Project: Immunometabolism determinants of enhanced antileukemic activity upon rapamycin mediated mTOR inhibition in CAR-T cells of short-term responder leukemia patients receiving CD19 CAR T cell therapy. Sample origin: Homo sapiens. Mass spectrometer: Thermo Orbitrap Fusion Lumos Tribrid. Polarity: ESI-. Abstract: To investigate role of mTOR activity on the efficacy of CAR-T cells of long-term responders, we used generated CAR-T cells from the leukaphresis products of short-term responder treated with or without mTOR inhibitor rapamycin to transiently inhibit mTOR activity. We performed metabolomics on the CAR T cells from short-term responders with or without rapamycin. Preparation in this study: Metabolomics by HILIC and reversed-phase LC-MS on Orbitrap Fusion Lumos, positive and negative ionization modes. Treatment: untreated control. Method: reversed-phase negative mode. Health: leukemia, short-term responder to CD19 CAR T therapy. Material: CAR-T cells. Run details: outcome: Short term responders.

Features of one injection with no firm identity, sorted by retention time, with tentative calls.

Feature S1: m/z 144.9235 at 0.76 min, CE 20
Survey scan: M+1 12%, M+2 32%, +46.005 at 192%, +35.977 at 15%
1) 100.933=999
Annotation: Likely inorganic or metal-containing ion. (p = 0.80)

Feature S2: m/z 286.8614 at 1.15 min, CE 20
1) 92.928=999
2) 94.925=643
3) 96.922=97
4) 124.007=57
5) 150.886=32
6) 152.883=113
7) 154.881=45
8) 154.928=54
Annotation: Likely inorganic or metal-containing ion. (p = 0.80) The spectrum may be mixed.

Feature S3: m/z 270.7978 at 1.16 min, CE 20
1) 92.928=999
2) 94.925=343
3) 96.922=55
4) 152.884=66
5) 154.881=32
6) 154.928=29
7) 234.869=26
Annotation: Likely inorganic or metal-containing ion. (p = 0.80)

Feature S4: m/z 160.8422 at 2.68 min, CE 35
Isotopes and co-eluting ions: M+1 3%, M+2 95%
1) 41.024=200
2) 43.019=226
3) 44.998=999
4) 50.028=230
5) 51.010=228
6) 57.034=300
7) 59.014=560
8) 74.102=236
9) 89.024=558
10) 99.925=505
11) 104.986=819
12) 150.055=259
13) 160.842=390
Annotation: Unassigned.

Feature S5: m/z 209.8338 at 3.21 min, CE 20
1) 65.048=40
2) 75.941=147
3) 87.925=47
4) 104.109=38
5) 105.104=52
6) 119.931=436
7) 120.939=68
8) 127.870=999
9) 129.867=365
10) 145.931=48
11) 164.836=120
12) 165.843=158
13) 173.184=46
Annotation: Likely inorganic or metal-containing ion. (p = 0.80)

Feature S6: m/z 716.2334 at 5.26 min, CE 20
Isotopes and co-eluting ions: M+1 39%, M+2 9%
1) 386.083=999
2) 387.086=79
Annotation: Candidate ion formulas, none certain: C38H38NO13- 0.09.

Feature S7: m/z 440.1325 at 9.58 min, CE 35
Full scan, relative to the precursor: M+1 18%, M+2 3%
1) 101.941=191
2) 128.035=277 "C5H6NO3-"
3) 145.930=551
4) 146.046=152
5) 162.042=188 "C6H4N5O- from *c1cnc2[nH]c(N)nc(=O)c2n1"
6) 175.050=590 "C7H5N5O-•"
7) 176.057=132 "C7H6N5O- from *Cc1cnc2[nH]c(N)nc(=O)c2n1"
8) 220.085=138 "C11H12N2O3-•"
9) 221.093=205 "C11H13N2O3-"
10) 267.100=155 "C13H11N6O- from *c1ccc(NCc2cnc3[nH]c(N)nc(=O)c3n2)cc1"
11) 293.079=222 "C14H9N6O2- from *C(=O)c1ccc(NCc2cnc3[nH]c(N)nc(=O)c3n2)cc1"
12) 311.089=999 "C14H11N6O3-"
13) 353.138=114
14) 396.141=245 "C18H18N7O4- loss of CO2"
Annotation: [M-H]- of C19H19N7O6, probably folic acid, Nc1nc(=O)c2nc(CNc3ccc(C(=O)NC(CCC(=O)O)C(=O)O)cc3)cnc2[nH]1. (p = 0.88).
Possible structures for C19H19N7O6 [M-H]- (probability): folic acid, Nc1nc(=O)c2nc(CNc3ccc(C(=O)NC(CCC(=O)O)C(=O)O)cc3)cnc2[nH]1 88%; Nc1nc2nc(CNc3ccc(C(=O)NC(CCC(=O)O)C(=O)O)cc3)cnc2c(=O)[nH]1 4%; something else 8%

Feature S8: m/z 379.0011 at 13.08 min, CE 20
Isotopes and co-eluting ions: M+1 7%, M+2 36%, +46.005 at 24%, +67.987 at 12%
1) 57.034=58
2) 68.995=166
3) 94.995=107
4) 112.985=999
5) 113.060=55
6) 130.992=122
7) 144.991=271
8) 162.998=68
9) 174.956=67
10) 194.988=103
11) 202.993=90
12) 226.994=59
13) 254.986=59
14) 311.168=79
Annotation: No annotation.
